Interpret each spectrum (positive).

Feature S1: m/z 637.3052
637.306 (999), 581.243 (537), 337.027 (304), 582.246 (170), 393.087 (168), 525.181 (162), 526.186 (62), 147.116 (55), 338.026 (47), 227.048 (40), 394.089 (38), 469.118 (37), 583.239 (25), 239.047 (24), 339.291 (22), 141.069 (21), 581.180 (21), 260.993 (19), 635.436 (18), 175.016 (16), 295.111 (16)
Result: Best ion formula, uncertain: C33H51O8P2+. RT = 616 s.
Possible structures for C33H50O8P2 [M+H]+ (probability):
  CC(C)(C)c1ccc(OP2(=O)OCC3(CO2)COP(=O)(Oc2ccc(C(C)(C)C)cc2C(C)(C)C)OC3)c(C(C)(C)C)c1 (0.47)
  not listed (0.53)
Assigned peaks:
  147.116 C11H15+
  239.047 C11H12O4P+
  339.291 C21H39O3+
  393.087 C15H23O8P2+
  469.118 C21H27O8P2+ loss of C12H24
  525.181 C25H35O8P2+ loss of C8H16
  581.243 C29H43O8P2+ loss of C4H8
  637.306 precursor

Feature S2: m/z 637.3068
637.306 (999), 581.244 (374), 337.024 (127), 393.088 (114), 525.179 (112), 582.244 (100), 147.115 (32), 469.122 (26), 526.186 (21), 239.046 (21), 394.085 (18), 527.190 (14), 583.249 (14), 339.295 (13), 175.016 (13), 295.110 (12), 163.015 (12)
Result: Best ion formula, uncertain: C33H51O8P2+. RT = 617 s.
Possible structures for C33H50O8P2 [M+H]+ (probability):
  CC(C)(C)c1ccc(OP2(=O)OCC3(CO2)COP(=O)(Oc2ccc(C(C)(C)C)cc2C(C)(C)C)OC3)c(C(C)(C)C)c1 (0.47)
  not listed (0.53)
Assigned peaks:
  239.046 C11H12O4P+
  393.088 C15H23O8P2+
  525.179 C25H35O8P2+ loss of C8H16
  581.244 C29H43O8P2+ loss of C4H8
  637.306 precursor

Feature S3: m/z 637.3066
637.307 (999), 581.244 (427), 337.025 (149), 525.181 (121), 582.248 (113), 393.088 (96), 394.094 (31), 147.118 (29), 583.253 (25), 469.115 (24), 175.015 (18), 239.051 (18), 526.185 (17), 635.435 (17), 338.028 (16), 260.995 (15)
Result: Best ion formula, uncertain: C33H51O8P2+. RT = 618 s.
Possible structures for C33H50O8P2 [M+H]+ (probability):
  CC(C)(C)c1ccc(OP2(=O)OCC3(CO2)COP(=O)(Oc2ccc(C(C)(C)C)cc2C(C)(C)C)OC3)c(C(C)(C)C)c1 (0.47)
  not listed (0.53)
Assigned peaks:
  147.118 C11H15+
  175.015 C6H8O4P+
  393.088 C15H23O8P2+
  469.115 C21H27O8P2+ loss of C12H24
  525.181 C25H35O8P2+ loss of C8H16
  581.244 C29H43O8P2+ loss of C4H8
  637.307 precursor

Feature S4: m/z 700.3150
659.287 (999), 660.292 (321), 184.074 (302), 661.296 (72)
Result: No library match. Tentative formulas, best first: C40H46NO10+, score 0.09. RT = 618 s

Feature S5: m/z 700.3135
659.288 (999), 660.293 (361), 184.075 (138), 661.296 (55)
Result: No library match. Tentative formulas, best first: C40H46NO10+, score 0.16. RT = 619 s

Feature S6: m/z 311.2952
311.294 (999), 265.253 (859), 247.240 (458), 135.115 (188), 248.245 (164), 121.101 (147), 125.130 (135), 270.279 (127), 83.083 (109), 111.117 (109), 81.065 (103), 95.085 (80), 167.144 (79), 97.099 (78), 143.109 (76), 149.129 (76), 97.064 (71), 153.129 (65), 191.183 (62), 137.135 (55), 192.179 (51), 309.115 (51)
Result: [M+H]+ of FA 18:1 ethyl ester, C20H38O2. This scan alone may not settle the call. RT = 623 s.
Assigned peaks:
  95.085 C7H11+
  97.064 C6H9O+
  111.117 C8H15+
  121.101 C9H13+ loss of C11H26O2
  247.240 C18H31+ loss of C2H8O2
  265.253 C18H33O+ loss of C2H6O
  311.294 precursor

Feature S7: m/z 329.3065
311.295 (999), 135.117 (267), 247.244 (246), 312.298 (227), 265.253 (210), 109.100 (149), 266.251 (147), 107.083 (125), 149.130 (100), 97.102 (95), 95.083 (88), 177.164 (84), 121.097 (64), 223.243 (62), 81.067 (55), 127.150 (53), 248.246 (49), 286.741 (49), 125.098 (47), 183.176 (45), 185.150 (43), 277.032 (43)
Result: Composition C20H41O3+; not identified further. This scan alone may not settle the call. RT = 624 s.
Possible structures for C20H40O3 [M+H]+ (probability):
  Glycol stearate, CCCCCCCCCCCCCCCCCC(=O)OCCO (0.31)
  2-hydroxybutyl hexadecanoate, CCCCCCCCCCCCCCCC(=O)OCC(O)CC (0.09)
  ethyl 12-hydroxyoctadecanoate, CCCCCCC(O)CCCCCCCCCCC(=O)OCC (0.04)
  not listed (0.56)
Assigned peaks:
  97.102 C7H13+
  109.100 C8H13+
  135.117 C10H15+ loss of C10H26O3
  177.164 C13H21+ loss of C7H20O3
  223.243 C16H31+ loss of C4H10O3
  265.253 C18H33O+ loss of C2H8O2
  311.295 C20H39O2+ loss of H2O

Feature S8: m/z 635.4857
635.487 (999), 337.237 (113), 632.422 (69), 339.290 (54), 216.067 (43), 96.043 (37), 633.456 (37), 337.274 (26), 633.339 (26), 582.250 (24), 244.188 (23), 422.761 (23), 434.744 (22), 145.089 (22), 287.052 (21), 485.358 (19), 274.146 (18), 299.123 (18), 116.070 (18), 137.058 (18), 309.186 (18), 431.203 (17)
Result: Best ion formula, uncertain: C36H68NaO7+. This scan alone may not settle the call. RT = 625 s

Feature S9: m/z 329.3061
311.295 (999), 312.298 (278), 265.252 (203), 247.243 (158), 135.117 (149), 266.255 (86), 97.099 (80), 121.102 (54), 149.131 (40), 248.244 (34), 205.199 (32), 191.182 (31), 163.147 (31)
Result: Ion C20H41O3+, likely [M+H]+ of C20H40O3; structure open. This scan alone may not settle the call. RT = 626 s.
Possible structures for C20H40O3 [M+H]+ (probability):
  Glycol stearate, CCCCCCCCCCCCCCCCCC(=O)OCCO (0.30)
  15-hydroxyicosanoic acid, CCCCCC(O)CCCCCCCCCCCCCC(=O)O (0.05)
  3-hydroxyeicosanoate, CCCCCCCCCCCCCCCCCC(O)CC(=O)O (0.04)
  not listed (0.61)
Assigned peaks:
  121.102 C9H13+
  135.117 C10H15+ loss of C10H26O3
  247.243 C18H31+ loss of C2H10O3
  265.252 C18H33O+ loss of C2H8O2
  311.295 C20H39O2+ loss of H2O

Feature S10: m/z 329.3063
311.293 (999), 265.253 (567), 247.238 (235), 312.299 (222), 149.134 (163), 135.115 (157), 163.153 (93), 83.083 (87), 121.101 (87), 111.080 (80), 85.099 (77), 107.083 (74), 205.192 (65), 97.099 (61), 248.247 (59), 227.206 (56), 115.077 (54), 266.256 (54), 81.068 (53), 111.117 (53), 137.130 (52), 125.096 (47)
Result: Ion C20H41O3+, likely [M+H]+ of C20H40O3; structure open. This scan alone may not settle the call. RT = 627 s.
Possible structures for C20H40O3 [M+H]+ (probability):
  Glycol stearate, CCCCCCCCCCCCCCCCCC(=O)OCCO (0.30)
  15-hydroxyicosanoic acid, CCCCCC(O)CCCCCCCCCCCCCC(=O)O (0.05)
  3-hydroxyeicosanoate, CCCCCCCCCCCCCCCCCC(O)CC(=O)O (0.04)
  not listed (0.61)
Assigned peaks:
  111.080 C7H11O+
  111.117 C8H15+
  121.101 C9H13+
  125.096 C8H13O+
  265.253 C18H33O+ loss of C2H8O2
  311.293 C20H39O2+ loss of H2O

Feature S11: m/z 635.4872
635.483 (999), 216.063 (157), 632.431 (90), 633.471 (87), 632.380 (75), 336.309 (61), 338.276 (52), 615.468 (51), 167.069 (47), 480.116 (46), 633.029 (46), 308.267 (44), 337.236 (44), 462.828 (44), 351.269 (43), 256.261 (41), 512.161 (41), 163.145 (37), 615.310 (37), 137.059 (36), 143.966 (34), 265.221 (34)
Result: Best ion formula, uncertain: C36H68NaO7+. This scan alone may not settle the call. RT = 627 s

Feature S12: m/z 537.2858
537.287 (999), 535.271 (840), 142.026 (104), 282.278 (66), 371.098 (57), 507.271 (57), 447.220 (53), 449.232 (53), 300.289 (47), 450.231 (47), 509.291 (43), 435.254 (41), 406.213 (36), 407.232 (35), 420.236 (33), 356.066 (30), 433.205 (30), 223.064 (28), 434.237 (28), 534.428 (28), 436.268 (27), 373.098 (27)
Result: Best ion formula, uncertain: C33H37N4O3+. RT = 629 s

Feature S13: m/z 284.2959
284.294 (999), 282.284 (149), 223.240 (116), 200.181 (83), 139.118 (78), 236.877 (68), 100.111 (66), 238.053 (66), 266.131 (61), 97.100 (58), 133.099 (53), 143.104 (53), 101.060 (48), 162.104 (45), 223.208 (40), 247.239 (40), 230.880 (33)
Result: Ion C18H38NO+, likely [M+H]+ of C18H37NO; structure open. RT = 629 s

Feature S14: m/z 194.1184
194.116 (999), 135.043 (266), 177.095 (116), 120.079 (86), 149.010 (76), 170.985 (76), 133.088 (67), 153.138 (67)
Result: Ion C11H16NO2+, likely [M+H]+ of C11H15NO2; structure open. RT = 629 s

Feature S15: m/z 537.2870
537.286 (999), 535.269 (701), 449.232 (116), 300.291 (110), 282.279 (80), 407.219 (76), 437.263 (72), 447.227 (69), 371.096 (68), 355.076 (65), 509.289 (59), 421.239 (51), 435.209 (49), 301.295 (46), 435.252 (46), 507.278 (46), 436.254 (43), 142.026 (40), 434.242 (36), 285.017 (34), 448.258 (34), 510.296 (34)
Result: Best ion formula, uncertain: C33H37N4O3+. RT = 630 s

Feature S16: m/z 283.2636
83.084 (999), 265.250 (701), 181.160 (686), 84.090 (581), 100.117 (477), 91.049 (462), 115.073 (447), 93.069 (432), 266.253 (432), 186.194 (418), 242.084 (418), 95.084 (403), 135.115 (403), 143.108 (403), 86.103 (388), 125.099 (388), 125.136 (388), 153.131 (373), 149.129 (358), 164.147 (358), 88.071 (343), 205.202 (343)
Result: Composition C18H35O2+; not identified further. Some main peaks are unassigned, so the spectrum may be mixed. RT = 632 s

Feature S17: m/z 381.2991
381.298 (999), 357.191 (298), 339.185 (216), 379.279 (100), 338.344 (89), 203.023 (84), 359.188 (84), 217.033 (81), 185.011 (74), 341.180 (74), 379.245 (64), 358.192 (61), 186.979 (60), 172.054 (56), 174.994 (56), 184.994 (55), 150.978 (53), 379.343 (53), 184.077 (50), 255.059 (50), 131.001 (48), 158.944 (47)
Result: Best ion formula, uncertain: C21H42NaO4+. This scan alone may not settle the call. RT = 633 s

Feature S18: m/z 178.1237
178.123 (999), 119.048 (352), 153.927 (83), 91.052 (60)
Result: Composition C11H16NO+; not identified further. This scan alone may not settle the call. RT = 635 s

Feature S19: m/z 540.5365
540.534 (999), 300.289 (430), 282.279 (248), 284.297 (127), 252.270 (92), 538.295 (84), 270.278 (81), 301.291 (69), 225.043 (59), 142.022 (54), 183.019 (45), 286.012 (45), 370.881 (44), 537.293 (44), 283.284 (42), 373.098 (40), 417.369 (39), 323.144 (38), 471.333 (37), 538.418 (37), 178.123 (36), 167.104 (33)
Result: Best ion formula, uncertain: C34H70NO3+. RT = 635 s.
Assigned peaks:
  252.270 C17H34N+
  270.278 C17H36NO+
  282.279 C18H36NO+
  284.297 C18H38NO+
  300.289 C18H38NO2+
  540.534 precursor

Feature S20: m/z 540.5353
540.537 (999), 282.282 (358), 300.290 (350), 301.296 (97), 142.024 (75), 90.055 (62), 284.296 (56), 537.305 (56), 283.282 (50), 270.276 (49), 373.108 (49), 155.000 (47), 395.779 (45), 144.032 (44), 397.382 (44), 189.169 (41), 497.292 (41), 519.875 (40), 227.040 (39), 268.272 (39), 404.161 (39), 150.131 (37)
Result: Best ion formula, uncertain: C34H70NO3+. RT = 636 s

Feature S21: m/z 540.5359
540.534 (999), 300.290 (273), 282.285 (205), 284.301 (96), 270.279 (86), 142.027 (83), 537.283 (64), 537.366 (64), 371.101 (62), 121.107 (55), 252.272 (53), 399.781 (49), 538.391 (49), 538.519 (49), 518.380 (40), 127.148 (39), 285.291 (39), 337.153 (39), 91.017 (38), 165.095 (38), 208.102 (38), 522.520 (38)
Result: Best ion formula, uncertain: C34H70NO3+. RT = 637 s

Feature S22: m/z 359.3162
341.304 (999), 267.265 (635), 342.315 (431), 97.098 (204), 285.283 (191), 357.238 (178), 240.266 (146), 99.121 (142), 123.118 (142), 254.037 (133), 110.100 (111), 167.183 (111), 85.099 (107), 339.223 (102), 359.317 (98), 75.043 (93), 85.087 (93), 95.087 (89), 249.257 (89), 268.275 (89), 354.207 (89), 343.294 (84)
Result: Composition C21H43O4+; not identified further. This scan alone may not settle the call. RT = 638 s

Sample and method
Source: Mus musculus
Acquired on: maXis
Preparation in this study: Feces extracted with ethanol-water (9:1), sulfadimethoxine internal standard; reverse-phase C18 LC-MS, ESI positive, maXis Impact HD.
Extract: ethanol-water (9:1)
Treatment: normal chow diet
Material: feces
Genotype: Iga knockout
Antibiotics: none
Strain: C57Bl/6
Method: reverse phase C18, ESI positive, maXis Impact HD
Time: 11 months
Health: NASH, adenomas, no IgA
Study: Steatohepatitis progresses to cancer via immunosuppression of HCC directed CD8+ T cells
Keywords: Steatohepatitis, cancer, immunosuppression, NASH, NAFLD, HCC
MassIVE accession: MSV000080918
